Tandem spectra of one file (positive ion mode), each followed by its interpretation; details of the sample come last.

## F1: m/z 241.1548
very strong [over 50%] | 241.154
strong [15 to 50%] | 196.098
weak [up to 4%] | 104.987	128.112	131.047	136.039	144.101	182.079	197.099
Composition C12H21N2O3+; not identified further. This scan alone may not settle the call. RT 0.4 min.
Peak formulas, by exact mass: 144.101 C7H14NO2+ (loss of C5H7NO) | 196.098 C10H14NO3+ (loss of C2H7N) | 241.154 precursor

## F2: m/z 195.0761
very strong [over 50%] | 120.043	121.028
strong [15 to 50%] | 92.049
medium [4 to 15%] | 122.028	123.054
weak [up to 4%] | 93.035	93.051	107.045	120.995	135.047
[M+H]+ of C9H10N2O3, probably 4-Aminohippuric acid, Nc1ccc(C(=O)NCC(=O)O)cc1. RT 0.7 min.
Peak formulas, by exact mass: 92.049 C6H6N+ from *c1ccc(N)cc1 | 120.043 C7H6NO+ from *C(=O)c1ccc(N)cc1 | 121.028 C7H5O2+ (loss of C2H6N2O) | 123.054 C6H7N2O+ (loss of C3H4O2)
Ranked candidates for C9H10N2O3 [M+H]+: 80% 4-Aminohippuric acid, Nc1ccc(C(=O)NCC(=O)O)cc1 | 20% something else

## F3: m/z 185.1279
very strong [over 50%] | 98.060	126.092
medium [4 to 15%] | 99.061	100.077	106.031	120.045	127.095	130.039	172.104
[M+H]+ of C9H16N2O2, probably N-[3-(2-oxopyrrolidin-1-yl)propyl]acetamide, CC(=O)NCCCN1CCCC1=O. RT 0.8 min.
Peak formulas, by exact mass: 98.060 C5H8NO+ (loss of C4H9NO) | 100.077 C5H10NO+ (loss of C4H7NO) | 126.092 C7H12NO+ from *CCCN1CCCC1=O
Ranked candidates for C9H16N2O2 [M+H]+: 76% N-[3-(2-oxopyrrolidin-1-yl)propyl]acetamide, CC(=O)NCCCN1CCCC1=O | 24% something else

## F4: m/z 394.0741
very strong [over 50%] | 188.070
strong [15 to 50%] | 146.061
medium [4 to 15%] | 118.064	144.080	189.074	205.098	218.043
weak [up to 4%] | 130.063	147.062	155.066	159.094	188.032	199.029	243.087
Ion formula probably C15H17NNaO10+. Another ion of the same compound would help confirm this. RT 0.9 min.
Peak formulas, by exact mass: 144.080 C10H10N+ | 146.061 C9H8NO+ | 218.043 C9H9NNaO4+

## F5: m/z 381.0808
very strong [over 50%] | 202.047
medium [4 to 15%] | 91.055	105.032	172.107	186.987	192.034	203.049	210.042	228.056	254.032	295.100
C15H18NaO10+; most likely C15H18O10 as [M+Na]+. No structure assigned. Another ion of the same compound would help confirm this. RT 1.3 min.
Peak formulas, by exact mass: 91.055 C7H7+

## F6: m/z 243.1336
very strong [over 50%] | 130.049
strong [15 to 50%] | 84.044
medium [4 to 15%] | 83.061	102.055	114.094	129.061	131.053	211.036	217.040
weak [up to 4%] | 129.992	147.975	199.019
C11H19N2O4+; most likely C11H18N2O4 as [M+H]+. No structure assigned. RT 1.8 min.
Peak formulas, by exact mass: 83.061 C4H7N2+ | 84.044 C4H6NO+ | 102.055 C4H8NO2+ | 130.049 C5H8NO3+

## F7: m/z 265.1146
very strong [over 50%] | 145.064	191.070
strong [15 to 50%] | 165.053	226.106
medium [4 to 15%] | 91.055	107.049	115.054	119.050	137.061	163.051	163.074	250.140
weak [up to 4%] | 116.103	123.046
C13H17N2O4+; most likely C13H16N2O4 as [M+H]+. No structure assigned. RT 2.1 min.
Peak formulas, by exact mass: 91.055 C7H7+ | 107.049 C7H7O+ | 115.054 C9H7+ | 119.050 C8H7O+ | 145.064 C10H9O+ | 163.051 C8H7N2O2+ | 163.074 C10H11O2+ | 165.053 C9H9O3+ | 191.070 C11H11O3+ (loss of C2H6N2O) | 226.106 C11H16NO4+ (loss of C2HN)

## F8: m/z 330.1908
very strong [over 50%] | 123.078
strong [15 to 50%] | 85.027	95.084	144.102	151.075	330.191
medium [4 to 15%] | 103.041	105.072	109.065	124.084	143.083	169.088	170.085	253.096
C16H28NO6+; most likely C16H27NO6 as [M+H]+. No structure assigned. RT 2.6 min.
Peak formulas, by exact mass: 85.027 C4H5O2+ | 95.084 C7H11+ | 109.065 C7H9O+ | 123.078 C8H11O+ | 144.102 C7H14NO2+ | 151.075 C9H11O2+ | 330.191 precursor

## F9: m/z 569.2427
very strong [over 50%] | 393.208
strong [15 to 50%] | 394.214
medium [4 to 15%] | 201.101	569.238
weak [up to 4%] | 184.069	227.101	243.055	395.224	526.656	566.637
C22H42NaO15+; most likely C22H42O15 as [M+Na]+. No structure assigned. RT 2.7 min.
Peak formulas, by exact mass: 393.208 C16H34NaO9+ | 569.238 precursor
Ranked candidates for C22H42O15 [M+Na]+: 15% O=C(O)C1OC(OCCOCCOCCOCCOCCOCCOCCOCCO)C(O)C(O)C1O (in silico) | 85% something else

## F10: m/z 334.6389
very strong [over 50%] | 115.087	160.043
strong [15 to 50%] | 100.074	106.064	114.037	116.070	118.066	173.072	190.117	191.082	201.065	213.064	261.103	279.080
Low-mass fragments fit 116.070 C5H10NO2+, 115.087 C5H11N2O+. No confident formula. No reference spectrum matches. RT 2.8 min.

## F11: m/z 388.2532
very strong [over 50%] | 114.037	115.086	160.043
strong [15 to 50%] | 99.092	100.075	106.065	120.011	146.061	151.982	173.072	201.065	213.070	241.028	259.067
Composition C16H38NO9+; not identified further. This scan alone may not settle the call. Much of the strong signal is not assigned to this ion. RT 2.8 min.

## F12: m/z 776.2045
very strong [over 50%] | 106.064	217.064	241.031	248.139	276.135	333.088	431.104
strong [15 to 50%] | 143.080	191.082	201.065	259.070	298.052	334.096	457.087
No confident formula. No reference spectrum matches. RT 2.8 min.

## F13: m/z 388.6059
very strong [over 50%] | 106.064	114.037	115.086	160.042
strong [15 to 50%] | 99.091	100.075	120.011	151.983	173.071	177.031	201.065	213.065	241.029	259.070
Low-mass fragments fit 115.086 C5H11N2O+, 99.091 C5H11N2+. No confident formula. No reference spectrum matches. RT 2.8 min.

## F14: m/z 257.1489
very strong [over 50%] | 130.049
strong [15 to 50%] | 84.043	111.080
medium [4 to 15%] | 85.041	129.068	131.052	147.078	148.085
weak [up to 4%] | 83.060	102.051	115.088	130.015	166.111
C12H21N2O4+; most likely C12H20N2O4 as [M+H]+. No structure assigned. RT 2.9 min.
Peak formulas, by exact mass: 84.043 C4H6NO+ | 85.041 C3H5N2O+ | 111.080 C7H11O+ | 130.049 C5H8NO3+ | 147.078 C10H11O+
Ranked candidates for C12H20N2O4 [M+H]+: 17% N(2)-[(2E)-3-methylhex-2-enoyl]-glutamine, CCCC(C)=CC(=O)NC(CCC(N)=O)C(=O)O | 6% 5-amino-2-(hept-2-enoylamino)-5-oxopentanoic acid, CCCCC=CC(=O)NC(CCC(N)=O)C(=O)O (in silico) | 77% something else

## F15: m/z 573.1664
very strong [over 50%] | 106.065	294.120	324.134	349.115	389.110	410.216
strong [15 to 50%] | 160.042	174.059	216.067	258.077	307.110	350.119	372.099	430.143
Low-mass fragments fit 106.065 C7H8N+. No confident formula. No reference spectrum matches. RT 2.9 min.

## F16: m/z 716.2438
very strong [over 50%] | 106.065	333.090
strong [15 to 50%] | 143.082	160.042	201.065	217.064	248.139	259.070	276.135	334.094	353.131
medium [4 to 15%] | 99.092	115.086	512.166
Low-mass fragments fit 115.086 C5H11N2O+, 99.092 C5H11N2+. No confident formula. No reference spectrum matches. RT 2.9 min.

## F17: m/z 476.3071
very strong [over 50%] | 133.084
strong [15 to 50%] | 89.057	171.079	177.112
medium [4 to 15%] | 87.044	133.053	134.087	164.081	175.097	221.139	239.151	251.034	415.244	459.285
[M+NH4]+ of C20H42O11, probably decaethylene glycol, OCCOCCOCCOCCOCCOCCOCCOCCOCCOCCO. Likely class: Organooxygen compounds. RT 3.1 min.
Peak formulas, by exact mass: 87.044 C4H7O2+ | 133.084 C6H13O3+ from *CCOCCOCCO | 171.079 C12H11O+ | 175.097 C8H15O4+ | 177.112 C8H17O4+ from *CCOCCOCCOCCO | 221.139 C10H21O5+ from *CCOCCOCCOCCOCCO
Ranked candidates for C20H42O11 [M+NH4]+: 85% decaethylene glycol, OCCOCCOCCOCCOCCOCCOCCOCCOCCOCCO | 15% something else

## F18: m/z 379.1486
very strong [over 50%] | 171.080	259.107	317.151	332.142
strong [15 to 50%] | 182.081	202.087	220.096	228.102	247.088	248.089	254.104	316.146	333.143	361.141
[M+H]+ of C18H20FN3O5; best candidate, uncertain: Levofloxacin N-oxide, CC1COc2c(N3CC[N+](C)([O-])CC3)c(F)cc3c(=O)c(C(=O)O)cn1c23. What was isolated is the M+1 isotope of that ion. RT 3.1 min.

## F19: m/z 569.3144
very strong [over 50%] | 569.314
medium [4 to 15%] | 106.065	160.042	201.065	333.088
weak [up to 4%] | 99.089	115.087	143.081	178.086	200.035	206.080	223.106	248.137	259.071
Composition C24H50NaO13+; not identified further. Another ion of the same compound would help confirm this. RT 3.3 min.

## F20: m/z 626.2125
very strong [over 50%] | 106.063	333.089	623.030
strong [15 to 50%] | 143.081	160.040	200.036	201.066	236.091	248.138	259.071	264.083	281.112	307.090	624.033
No confident formula. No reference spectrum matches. RT 3.5 min.

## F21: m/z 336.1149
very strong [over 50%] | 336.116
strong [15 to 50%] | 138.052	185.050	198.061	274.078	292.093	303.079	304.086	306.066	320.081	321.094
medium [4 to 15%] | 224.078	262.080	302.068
Ion formula probably C19H15FN3O2+. RT 3.6 min.
Peak formulas, by exact mass: 185.050 C11H6FN2+ | 274.078 C17H9FN3+ (loss of C2H6O2) | 304.086 C18H11FN3O+ (loss of CH4O) | 306.066 C17H9FN3O2+ (loss of C2H6) | 320.081 C18H11FN3O2+ (loss of CH4) | 336.116 precursor
Ranked candidates for C19H14FN3O2 [M+H]+: 34% COc1cc(-c2cc(-c3ccc(F)cc3)nc(N)c2C#N)ccc1O | 3% COc1cccnc1-c1cc(-c2ccc(F)cc2)c(C#N)c(OC)n1 | 63% something else

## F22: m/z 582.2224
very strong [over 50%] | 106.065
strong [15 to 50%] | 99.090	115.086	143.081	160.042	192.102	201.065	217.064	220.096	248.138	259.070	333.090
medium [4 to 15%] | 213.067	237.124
C25H36N5O9S+; most likely C25H35N5O9S as [M+H]+. No structure assigned. RT 3.7 min.
Peak formulas, by exact mass: 99.090 C5H11N2+ | 106.065 C7H8N+ | 115.086 C5H11N2O+ | 143.081 C6H11N2O2+ | 160.042 C6H10NO2S+ | 192.102 C11H14NO2+ | 220.096 C12H14NO3+ | 248.138 C13H18N3O2+
Ranked candidates for C25H35N5O9S [M+H]+: 15% CCOC(=O)C(NC(=O)C(NC(=O)NCCN(CC)C(=O)C(=O)O)c1ccccc1)C1NC(C(=O)O)C(C)(C)S1 (in silico) | 85% something else

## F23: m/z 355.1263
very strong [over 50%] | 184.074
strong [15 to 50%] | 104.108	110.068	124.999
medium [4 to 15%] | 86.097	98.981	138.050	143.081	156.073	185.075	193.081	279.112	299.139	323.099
Precursor loses CH4O to 323.099. Low-mass fragments fit 104.108 C5H14NO+, 86.097 C5H12N+. No confident formula. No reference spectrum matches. RT 3.8 min.

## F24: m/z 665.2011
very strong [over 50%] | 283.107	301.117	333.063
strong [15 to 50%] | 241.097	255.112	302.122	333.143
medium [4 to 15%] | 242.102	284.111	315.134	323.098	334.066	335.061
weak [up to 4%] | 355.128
Ranked ion formulas (unconfirmed): C26H37N2O18+ (98% of fragment height). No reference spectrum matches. RT 3.8 min.

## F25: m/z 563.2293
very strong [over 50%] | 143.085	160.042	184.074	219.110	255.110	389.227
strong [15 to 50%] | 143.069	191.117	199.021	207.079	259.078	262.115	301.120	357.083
No confident formula. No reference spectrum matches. RT 3.9 min.

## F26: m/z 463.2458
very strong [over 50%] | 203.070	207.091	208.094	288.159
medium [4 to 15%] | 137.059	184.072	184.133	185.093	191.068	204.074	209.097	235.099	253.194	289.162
Ion formula probably C25H31N6O3+. This scan alone may not settle the call. RT 4.1 min.
Peak formulas, by exact mass: 184.133 C10H18NO2+ | 185.093 C8H13N2O3+ | 203.070 C12H11O3+ | 207.091 C14H11N2+ | 235.099 C14H11N4+ | 253.194 C19H25+ | 288.159 C17H22NO3+

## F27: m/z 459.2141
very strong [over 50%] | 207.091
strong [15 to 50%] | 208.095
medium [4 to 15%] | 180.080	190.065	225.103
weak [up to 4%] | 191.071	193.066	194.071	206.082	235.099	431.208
[M+H]+ of C25H26N6O3; best candidate, uncertain: CCCCc1nc(C)c(CC(=O)O)c(=O)n1Cc1ccc(-c2ccccc2-c2nn[nH]n2)cc1. RT 4.1 min.
Peak formulas, by exact mass: 180.080 C13H10N+ | 190.065 C14H8N+ | 207.091 C14H11N2+ | 225.103 C14H13N2O+
Ranked candidates for C25H26N6O3 [M+H]+: 54% CCCCc1nc(C)c(CC(=O)O)c(=O)n1Cc1ccc(-c2ccccc2-c2nn[nH]n2)cc1 | 3% CC(O)CCC1=NC2(CCC(=O)C2)C(=O)N1Cc1ccc(-c2ccccc2-c2nn[nH]n2)cc1 (in silico) | 43% something else

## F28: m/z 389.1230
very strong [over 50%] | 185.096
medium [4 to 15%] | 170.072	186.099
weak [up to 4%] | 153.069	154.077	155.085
Ion formula probably C20H21O8+. RT 4.2 min.
Peak formulas, by exact mass: 185.096 C13H13O+

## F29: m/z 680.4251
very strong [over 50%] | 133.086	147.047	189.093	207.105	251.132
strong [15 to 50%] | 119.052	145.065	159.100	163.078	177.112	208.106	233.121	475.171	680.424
No confident formula. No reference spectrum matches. RT 4.3 min.

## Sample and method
Organism: Homo sapiens
Instrument: maXis
Sample: material: plasma
Data set: S aureus infection biomarkers
Tags: GNPS, Metabolomics, plasma, human
